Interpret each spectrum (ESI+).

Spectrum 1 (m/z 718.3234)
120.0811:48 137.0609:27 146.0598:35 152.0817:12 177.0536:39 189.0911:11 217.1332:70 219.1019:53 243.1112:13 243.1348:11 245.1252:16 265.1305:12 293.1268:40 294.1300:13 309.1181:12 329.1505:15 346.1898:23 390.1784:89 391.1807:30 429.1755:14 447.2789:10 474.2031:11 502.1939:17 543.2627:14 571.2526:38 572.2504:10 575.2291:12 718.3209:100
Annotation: Peaks explained: 219.1019 C13H15O3+, 217.1332 C13H17N2O+. Best ion formula, uncertain: C41H44N5O7+. tR 241 s.

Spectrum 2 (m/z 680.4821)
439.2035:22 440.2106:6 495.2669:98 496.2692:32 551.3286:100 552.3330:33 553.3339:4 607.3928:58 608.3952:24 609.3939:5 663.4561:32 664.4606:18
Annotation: Precursor loses NH3 to 663.4561. Assigned ions: 607.3928 C38H56O4P+, 551.3286 C34H48O4P+, 495.2669 C30H40O4P+. [M+NH4]+ of C42H63O4P, probably Tris(2,4-di-tert-butylphenyl)phosphate, CC(C)(C)c1ccc(OP(=O)(Oc2ccc(C(C)(C)C)cc2C(C)(C)C)Oc2ccc(C(C)(C)C)cc2C(C)(C)C)c(C(C)(C)C)c1. Likely class: Organic phosphoric acids and derivatives. tR 618 s.
Ranked candidates for C42H63O4P [M+NH4]+: 0.80 Tris(2,4-di-tert-butylphenyl)phosphate, CC(C)(C)c1ccc(OP(=O)(Oc2ccc(C(C)(C)C)cc2C(C)(C)C)Oc2ccc(C(C)(C)C)cc2C(C)(C)C)c(C(C)(C)C)c1; 0.20 something else

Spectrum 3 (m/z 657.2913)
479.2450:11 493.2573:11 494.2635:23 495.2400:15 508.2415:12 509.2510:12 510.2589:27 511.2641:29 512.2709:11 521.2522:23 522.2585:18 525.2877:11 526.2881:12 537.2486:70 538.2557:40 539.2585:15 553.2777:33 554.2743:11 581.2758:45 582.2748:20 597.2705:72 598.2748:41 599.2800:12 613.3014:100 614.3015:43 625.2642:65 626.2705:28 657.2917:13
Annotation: Precursor loses CH4O to 625.2642, CO2 to 613.3014, C2H4O2 to 597.2705, C6H10O5 to 495.2400. tR 473 s.

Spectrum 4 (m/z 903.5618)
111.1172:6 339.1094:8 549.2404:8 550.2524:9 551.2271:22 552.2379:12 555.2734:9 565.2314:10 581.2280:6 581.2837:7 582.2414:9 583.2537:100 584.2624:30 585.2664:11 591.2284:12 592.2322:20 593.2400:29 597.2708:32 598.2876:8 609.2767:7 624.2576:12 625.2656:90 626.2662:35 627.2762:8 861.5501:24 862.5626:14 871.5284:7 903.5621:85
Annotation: Precursor loses C2H2O to 861.5501. Best ion formula, uncertain: C55H75N4O7+. This spectrum alone may not be enough to confirm it. tR 623 s.

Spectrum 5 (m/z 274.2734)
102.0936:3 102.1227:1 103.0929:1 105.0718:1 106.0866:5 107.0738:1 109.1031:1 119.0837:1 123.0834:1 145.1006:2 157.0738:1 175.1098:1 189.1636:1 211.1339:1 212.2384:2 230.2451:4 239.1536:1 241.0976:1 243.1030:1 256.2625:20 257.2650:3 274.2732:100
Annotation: Precursor loses H2O to 256.2625. Assigned ions: 256.2625 C16H34NO+, 106.0866 C4H12NO2+. Ion C16H36NO2+, likely [M+H]+ of C16H35NO2; structure open. tR 296 s.
Ranked candidates: 0.09 Palmitic acid, CCCCCCCCCCCCCCCC(=O)O as [M+NH4]+; 0.07 Lauryldiethanolamine, CCCCCCCCCCCCN(CCO)CCO as [M+H]+; 0.84 something else

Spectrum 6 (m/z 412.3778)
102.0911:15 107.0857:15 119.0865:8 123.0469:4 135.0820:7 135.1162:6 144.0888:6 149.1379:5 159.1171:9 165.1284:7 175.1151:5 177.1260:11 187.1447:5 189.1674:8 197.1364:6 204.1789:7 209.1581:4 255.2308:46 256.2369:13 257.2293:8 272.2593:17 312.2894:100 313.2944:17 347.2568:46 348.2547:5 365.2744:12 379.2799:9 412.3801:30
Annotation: Fragments: 312.2894 C19H38NO2+, 272.2593 C16H34NO2+, 255.2308 C16H31O2+, 177.1260 C12H17O+, 107.0857 C8H11+, 102.0911 C5H12NO+. Best ion formula, uncertain: C25H50NO3+. tR 372 s.

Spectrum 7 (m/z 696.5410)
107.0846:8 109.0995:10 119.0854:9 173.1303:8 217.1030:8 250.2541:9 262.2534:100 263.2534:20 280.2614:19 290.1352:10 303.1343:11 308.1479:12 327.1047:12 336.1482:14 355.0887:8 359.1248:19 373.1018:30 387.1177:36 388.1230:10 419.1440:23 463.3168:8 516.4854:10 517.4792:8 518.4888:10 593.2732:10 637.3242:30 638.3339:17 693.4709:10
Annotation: Ion C40H74NO8+, likely [M+H]+ of C40H73NO8; structure open. tR 519 s.

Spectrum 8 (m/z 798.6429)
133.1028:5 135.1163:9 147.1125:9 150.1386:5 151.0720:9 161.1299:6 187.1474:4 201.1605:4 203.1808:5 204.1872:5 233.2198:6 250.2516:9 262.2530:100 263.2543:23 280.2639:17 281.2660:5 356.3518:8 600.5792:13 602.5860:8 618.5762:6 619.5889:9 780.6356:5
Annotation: Main product ions: 280.2639 C18H34NO+, 262.2530 C18H32N+. Ion C46H88NO9+, likely [M+H]+ of C46H87NO9; structure open. Likely class: Sphingolipids. tR 611 s.

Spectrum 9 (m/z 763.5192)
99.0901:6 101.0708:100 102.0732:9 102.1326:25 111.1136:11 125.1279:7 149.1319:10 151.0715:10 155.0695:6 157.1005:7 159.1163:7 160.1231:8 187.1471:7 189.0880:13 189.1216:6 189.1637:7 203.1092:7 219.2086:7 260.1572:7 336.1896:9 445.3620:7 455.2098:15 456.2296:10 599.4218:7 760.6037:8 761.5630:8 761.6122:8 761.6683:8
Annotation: By mass alone: 157.1005 C12H13+, 149.1319 C11H17+, 101.0708 C4H9N2O+. tR 621 s.

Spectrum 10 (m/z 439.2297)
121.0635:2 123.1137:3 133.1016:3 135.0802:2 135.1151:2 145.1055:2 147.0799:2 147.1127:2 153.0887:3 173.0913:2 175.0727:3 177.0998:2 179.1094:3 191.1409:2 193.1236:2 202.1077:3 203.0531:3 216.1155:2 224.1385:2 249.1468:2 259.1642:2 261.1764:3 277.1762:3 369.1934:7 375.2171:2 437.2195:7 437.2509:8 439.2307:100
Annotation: Precursor loses C6H10O5 to 277.1762. Fragments: 175.0727 C9H12NaO2+, 153.0887 C7H14NaO2+, 133.1016 C10H13+. Best ion formula, uncertain: C21H36NaO8+. tR 219 s.

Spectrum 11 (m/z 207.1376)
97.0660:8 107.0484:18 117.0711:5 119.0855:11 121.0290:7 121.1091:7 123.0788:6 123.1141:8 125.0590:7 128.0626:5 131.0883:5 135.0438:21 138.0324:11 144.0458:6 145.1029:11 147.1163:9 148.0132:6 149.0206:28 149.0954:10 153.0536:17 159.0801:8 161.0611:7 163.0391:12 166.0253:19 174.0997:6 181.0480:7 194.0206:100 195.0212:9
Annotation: Fragments: 159.0801 C11H11O+, 149.0954 C10H13O+, 147.1163 C11H15+, 135.0438 C8H7O2+, 119.0855 C9H11+, 107.0484 C7H7O+. Best ion formula, uncertain: C13H19O2+. Some main peaks are unassigned, so the spectrum may be mixed. tR 150 s.

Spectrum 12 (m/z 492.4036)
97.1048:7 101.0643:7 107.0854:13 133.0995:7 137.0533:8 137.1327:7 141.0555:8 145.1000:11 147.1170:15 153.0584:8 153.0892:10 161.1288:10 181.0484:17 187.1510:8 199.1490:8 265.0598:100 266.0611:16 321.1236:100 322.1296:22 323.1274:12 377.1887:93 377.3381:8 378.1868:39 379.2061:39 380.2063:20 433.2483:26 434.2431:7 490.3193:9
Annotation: By mass alone: 147.1170 C11H15+, 137.1327 C10H17+, 107.0854 C8H11+. tR 515 s.

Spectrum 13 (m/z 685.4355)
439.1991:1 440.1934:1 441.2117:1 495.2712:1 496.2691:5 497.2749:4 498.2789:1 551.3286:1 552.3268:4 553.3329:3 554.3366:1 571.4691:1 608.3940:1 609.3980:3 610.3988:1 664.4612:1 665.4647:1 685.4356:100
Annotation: Best ion formula, uncertain: C42H63NaO4P+. Another ion of the same compound would help confirm this. tR 621 s.

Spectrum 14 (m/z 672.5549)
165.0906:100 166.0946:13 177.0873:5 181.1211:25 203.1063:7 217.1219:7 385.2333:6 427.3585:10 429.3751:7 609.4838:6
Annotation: Best ion formula, uncertain: C42H74NO5+. A better scan would help confirm this. tR 576 s.

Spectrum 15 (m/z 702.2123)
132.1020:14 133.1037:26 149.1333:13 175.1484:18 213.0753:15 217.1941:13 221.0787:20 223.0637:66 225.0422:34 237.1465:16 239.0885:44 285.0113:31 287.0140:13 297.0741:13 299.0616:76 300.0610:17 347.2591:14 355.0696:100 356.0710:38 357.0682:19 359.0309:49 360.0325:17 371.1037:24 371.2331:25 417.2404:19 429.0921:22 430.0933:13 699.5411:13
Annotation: By mass alone: 149.1333 C11H17+, 132.1020 C6H14NO2+. tR 522 s.

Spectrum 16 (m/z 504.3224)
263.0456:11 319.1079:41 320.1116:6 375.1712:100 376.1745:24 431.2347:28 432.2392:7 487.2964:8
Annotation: Assigned ions: 431.2347 C25H36O4P+, 375.1712 C21H28O4P+, 319.1079 C17H20O4P+, 263.0456 C13H12O4P+. Tentatively CC(C)(C)c1cc2c(c(C(C)(C)C)c1)OP(=O)(O)Oc1c(cc(C(C)(C)C)cc1C(C)(C)C)C2 (C29H43O4P, [M+NH4]+). tR 407 s.
Ranked candidates for C29H43O4P [M+NH4]+: 0.61 CC(C)(C)c1cc2c(c(C(C)(C)C)c1)OP(=O)(O)Oc1c(cc(C(C)(C)C)cc1C(C)(C)C)C2; 0.39 something else

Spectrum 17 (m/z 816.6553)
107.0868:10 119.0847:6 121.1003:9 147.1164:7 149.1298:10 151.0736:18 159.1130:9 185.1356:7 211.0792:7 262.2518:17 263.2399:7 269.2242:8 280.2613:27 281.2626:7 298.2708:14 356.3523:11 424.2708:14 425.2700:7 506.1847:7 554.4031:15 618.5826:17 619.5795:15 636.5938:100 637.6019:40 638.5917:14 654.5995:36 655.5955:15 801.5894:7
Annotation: Precursor loses C6H10O5 to 654.5995, C6H12O6 to 636.5938. A weak lead: HexCer 40:1;O4, C46H89NO10, [M+H]+. tR 596 s.

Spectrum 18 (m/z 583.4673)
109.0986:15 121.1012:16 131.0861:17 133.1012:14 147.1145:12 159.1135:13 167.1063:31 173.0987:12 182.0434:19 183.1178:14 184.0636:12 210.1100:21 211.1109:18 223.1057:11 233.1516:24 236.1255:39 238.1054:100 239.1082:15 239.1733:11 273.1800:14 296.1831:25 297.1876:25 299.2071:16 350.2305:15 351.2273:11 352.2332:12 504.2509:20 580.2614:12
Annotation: By mass alone: 133.1012 C10H13+, 131.0861 C10H11+, 121.1012 C9H13+. tR 505 s.

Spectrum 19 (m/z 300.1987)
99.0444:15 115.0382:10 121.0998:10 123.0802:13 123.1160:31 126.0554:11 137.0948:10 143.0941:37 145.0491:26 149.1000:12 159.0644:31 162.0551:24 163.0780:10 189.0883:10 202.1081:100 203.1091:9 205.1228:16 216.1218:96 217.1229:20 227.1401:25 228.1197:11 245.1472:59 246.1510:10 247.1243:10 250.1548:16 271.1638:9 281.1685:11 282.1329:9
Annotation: By mass alone: 126.0554 C6H8NO2+, 123.1160 C9H15+, 99.0444 C5H7O2+. tR 170 s.

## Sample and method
Organism or sample type: Acer (maple)
MS platform: maXis
Sample: material: maple leaves; method: maXis Q-TOF, C18, positive ESI; extract: DCM:MeOH 2:1
Data set: 3DAtta texana fungus garden
Repository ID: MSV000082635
